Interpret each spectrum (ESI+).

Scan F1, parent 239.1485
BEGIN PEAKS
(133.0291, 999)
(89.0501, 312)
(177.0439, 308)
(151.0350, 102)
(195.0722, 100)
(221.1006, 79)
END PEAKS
Composition C10H23O6+; not identified further. This scan alone may not settle the call. Some main peaks are unassigned, so the spectrum may be mixed. Retention time: 2.9 min.

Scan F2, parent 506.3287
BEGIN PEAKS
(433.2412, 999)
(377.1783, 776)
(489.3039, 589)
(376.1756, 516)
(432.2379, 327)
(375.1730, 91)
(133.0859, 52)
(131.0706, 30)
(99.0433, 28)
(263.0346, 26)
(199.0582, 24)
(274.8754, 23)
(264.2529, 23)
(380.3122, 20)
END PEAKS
Neutral losses: NH3 to 489.3039. Candidate ion formulas, none certain: C29H48NO4S+ (score 0.58, explains 58%). Assuming C29H48NO4S+: assigned ions: 489.3039 C29H45O4S+, 433.2412 C25H37O4S+, 377.1783 C21H29O4S+. Retention time: 2.9 min.

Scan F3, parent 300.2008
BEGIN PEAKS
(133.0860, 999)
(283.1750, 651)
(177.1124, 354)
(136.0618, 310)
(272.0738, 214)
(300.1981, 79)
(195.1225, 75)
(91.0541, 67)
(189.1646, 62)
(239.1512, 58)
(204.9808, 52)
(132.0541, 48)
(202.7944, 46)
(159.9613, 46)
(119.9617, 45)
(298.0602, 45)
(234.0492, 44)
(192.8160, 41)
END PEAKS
C12H26O7, seen as [M+NH4]+; assigned to Hexaethylene glycol, OCCOCCOCCOCCOCCOCCO. This scan alone may not settle the call. (p = 0.90). Retention time: 3.0 min.
Candidates for C12H26O7 [M+NH4]+, with the chance of each: Hexaethylene glycol, OCCOCCOCCOCCOCCOCCO 90%; not listed 10%
Assigned peaks: m/z 91.0541 C7H7+; m/z 133.0860 C6H13O3+; m/z 195.1225 C8H19O5+; m/z 283.1750 C12H27O7+

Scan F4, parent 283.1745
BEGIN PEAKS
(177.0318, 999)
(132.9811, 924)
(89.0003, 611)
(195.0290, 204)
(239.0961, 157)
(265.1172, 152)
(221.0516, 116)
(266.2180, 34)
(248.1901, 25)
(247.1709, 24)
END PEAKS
Composition C12H27O7+; not identified further. This scan alone may not settle the call. Some main peaks are unassigned, so the spectrum may be mixed. Retention time: 3.1 min.

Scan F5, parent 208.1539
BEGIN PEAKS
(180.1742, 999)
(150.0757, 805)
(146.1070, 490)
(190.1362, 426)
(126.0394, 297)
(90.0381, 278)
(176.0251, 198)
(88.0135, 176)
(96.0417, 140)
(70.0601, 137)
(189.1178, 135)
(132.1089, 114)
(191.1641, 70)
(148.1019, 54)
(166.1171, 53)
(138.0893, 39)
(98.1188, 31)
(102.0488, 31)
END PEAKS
Tentative composition C9H22NO4+. This scan alone may not settle the call. Some main peaks are unassigned, so the spectrum may be mixed. Retention time: 3.1 min.

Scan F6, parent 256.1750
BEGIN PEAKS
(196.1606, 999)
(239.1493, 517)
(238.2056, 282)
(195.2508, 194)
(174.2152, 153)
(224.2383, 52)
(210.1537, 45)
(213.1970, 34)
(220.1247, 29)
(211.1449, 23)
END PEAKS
Tentative composition C10H26NO6+. This ion alone may not settle the call. Some main peaks are unassigned, so the spectrum may be mixed. Retention time: 3.2 min.

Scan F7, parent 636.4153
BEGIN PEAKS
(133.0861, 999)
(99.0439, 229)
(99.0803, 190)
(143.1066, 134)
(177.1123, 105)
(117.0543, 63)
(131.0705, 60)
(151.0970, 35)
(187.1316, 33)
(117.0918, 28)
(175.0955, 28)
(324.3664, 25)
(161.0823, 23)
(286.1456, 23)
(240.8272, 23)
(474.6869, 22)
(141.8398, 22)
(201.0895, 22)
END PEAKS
Tentative composition C28H62NO14+. (p = 0.64). Retention time: 3.2 min.
Candidates for C28H58O14 [M+NH4]+, with the chance of each: OCCOCCOCCOCCOCCOCCOCCCCOCCOCCOCCOCCOCCOCCO (in silico) 8%; OCCOCCOCCOCCOCCOCCCCOCCOCCOCCOCCOCCOCCOCCO (in silico) 3%; not listed 89%
Assigned peaks: m/z 99.0439 C5H7O2+; m/z 99.0803 C6H11O+; m/z 117.0543 C5H9O3+; m/z 131.0705 C6H11O3+; m/z 133.0861 C6H13O3+; m/z 143.1066 C8H15O2+; m/z 177.1123 C8H17O4+

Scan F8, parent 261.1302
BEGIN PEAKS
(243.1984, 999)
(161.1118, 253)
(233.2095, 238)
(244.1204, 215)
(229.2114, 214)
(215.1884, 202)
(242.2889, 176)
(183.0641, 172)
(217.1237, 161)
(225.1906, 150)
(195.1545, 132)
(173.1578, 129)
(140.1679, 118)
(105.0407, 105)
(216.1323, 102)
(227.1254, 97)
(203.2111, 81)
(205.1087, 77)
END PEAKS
Composition C10H22NaO6+; not identified further. This ion alone may not settle the call. Some main peaks are unassigned, so the spectrum may be mixed. Retention time: 3.2 min.

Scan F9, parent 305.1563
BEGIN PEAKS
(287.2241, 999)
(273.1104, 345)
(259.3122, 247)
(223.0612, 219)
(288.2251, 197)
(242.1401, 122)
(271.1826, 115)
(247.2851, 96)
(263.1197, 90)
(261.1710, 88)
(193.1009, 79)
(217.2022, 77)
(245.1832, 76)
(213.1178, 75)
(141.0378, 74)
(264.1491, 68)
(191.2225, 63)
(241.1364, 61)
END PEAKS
Composition C12H26NaO7+; not identified further. This ion alone may not settle the call. Retention time: 3.2 min.

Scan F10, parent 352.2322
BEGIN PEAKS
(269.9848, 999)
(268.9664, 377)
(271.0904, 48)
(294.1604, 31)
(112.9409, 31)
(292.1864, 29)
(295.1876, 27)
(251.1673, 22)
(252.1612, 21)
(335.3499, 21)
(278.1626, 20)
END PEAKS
Composition C16H34NO7+; not identified further. This scan alone may not settle the call. Some main peaks are unassigned, so the spectrum may be mixed. Retention time: 3.3 min.

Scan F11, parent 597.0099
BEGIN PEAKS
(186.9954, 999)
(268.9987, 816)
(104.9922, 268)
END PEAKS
Probably not a sample metabolite as such: salt cluster ion, C14H21O14Na8+. (p = 0.94). Retention time: 3.3 min.

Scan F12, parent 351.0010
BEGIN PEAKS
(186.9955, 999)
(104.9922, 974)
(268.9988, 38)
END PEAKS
Probably not a sample metabolite as such: salt cluster ion, C8H12O8Na5+. (p = 0.97). Retention time: 3.3 min.

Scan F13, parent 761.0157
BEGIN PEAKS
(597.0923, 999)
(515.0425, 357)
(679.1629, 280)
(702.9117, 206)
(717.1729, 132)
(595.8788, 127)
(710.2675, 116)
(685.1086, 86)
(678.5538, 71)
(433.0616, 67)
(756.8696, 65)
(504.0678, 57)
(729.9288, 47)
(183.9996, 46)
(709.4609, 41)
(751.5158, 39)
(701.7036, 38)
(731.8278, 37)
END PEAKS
Probably not a sample metabolite as such: salt cluster ion, C18H27O18Na10+. This scan alone may not settle the call. (p = 0.84). Retention time: 3.3 min.

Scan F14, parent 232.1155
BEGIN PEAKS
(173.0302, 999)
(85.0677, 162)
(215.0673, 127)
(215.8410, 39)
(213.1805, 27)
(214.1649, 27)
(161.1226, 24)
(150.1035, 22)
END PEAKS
Tentative composition C8H19NNaO5+. This ion alone may not settle the call. Retention time: 3.4 min.

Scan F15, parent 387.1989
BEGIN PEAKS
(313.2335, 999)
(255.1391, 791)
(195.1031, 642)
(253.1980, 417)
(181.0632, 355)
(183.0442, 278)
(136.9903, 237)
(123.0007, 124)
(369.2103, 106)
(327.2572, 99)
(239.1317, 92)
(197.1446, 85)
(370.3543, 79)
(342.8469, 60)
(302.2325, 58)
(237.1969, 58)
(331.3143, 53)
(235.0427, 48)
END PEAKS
Tentative composition C17H32NaO8+. This scan alone may not settle the call. Retention time: 3.4 min.

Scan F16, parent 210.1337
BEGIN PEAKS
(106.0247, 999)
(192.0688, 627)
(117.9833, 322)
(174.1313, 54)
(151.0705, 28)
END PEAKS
Tentative composition C8H20NO5+. This scan alone may not settle the call. Retention time: 3.5 min.

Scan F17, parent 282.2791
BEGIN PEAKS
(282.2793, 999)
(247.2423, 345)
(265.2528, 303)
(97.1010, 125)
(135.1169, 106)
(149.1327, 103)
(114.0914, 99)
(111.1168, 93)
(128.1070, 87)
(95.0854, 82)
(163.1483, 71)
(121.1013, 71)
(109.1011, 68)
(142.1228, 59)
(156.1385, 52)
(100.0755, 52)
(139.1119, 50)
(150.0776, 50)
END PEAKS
A weak lead: FA 18:1 amide, C18H35NO, [M+H]+. (p = 0.61). Retention time: 3.5 min.
Assigned peaks: m/z 95.0854 C7H11+; m/z 97.1010 C7H13+; m/z 100.0755 C5H10NO+; m/z 109.1011 C8H13+; m/z 111.1168 C8H15+; m/z 114.0914 C6H12NO+; m/z 121.1013 C9H13+; m/z 128.1070 C7H14NO+; m/z 135.1169 C10H15+; m/z 139.1119 C9H15O+; m/z 142.1228 C8H16NO+; m/z 149.1327 C11H17+; m/z 156.1385 C9H18NO+; m/z 247.2423 C18H31+; m/z 265.2528 C18H33O+; m/z 282.2793 C18H36NO+ (precursor)

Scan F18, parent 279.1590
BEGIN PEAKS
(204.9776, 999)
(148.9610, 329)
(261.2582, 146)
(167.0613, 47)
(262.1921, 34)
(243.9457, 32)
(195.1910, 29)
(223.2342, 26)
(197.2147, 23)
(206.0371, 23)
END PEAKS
Tentative composition C16H23O4+. This scan alone may not settle the call. Some main peaks are unassigned, so the spectrum may be mixed. Retention time: 3.6 min.

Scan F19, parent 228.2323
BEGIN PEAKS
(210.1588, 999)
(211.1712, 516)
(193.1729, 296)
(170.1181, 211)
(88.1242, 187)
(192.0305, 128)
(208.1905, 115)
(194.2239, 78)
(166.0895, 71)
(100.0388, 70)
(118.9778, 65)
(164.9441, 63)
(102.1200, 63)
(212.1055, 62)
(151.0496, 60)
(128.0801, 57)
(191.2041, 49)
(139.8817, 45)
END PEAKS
Unassigned. Retention time: 3.6 min.

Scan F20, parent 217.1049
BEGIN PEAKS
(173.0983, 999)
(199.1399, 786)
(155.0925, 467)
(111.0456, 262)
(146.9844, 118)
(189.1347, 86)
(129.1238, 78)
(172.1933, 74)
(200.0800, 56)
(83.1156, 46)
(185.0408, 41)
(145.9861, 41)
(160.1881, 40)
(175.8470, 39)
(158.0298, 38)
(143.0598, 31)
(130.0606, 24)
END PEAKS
Composition C9H14N4NaO+; not identified further. This scan alone may not settle the call. Some main peaks are unassigned, so the spectrum may be mixed. Retention time: 3.7 min.

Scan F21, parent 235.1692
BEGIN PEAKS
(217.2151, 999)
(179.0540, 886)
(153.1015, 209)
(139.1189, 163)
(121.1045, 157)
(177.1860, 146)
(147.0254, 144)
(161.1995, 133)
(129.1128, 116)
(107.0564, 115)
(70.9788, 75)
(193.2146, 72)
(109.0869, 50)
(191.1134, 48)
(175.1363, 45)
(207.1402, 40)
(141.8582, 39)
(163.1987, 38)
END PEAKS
Tentative composition C15H23O2+. This scan alone may not settle the call. Some main peaks are unassigned, so the spectrum may be mixed. Retention time: 3.7 min.

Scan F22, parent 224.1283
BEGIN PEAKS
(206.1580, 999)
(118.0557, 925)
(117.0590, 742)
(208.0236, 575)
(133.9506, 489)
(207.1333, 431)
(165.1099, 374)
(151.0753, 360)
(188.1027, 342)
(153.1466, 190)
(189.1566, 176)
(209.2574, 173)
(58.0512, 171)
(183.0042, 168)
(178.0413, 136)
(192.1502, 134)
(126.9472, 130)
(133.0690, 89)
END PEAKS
Tentative composition C12H18NO3+. This scan alone may not settle the call. Some main peaks are unassigned, so the spectrum may be mixed. Retention time: 3.7 min.

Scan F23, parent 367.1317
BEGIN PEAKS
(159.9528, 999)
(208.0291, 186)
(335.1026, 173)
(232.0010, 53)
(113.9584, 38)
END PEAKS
Composition C17H23N2O5S+; not identified further. This scan alone may not settle the call. Some main peaks are unassigned, so the spectrum may be mixed. Retention time: 3.8 min.

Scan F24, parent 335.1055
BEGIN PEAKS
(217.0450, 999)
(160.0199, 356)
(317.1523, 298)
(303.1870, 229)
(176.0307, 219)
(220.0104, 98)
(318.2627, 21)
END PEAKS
Composition C16H19N2O4S+; not identified further. This scan alone may not settle the call. Retention time: 3.8 min.

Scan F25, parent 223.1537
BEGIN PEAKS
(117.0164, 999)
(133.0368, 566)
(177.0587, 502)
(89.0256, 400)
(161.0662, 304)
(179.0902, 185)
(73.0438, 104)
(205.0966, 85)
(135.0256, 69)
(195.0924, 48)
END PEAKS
Composition C10H23O5+; not identified further. This scan alone may not settle the call. Some main peaks are unassigned, so the spectrum may be mixed. Retention time: 3.8 min.

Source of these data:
Organism: Homo sapiens
Acquired on: LTQ Orbitrap Velos
Time: 12 hours
Method: lipidomics, positive mode
Treatment: MERS-CoV expressing RFP infection
Material: Calu-3 2B4 cells
Data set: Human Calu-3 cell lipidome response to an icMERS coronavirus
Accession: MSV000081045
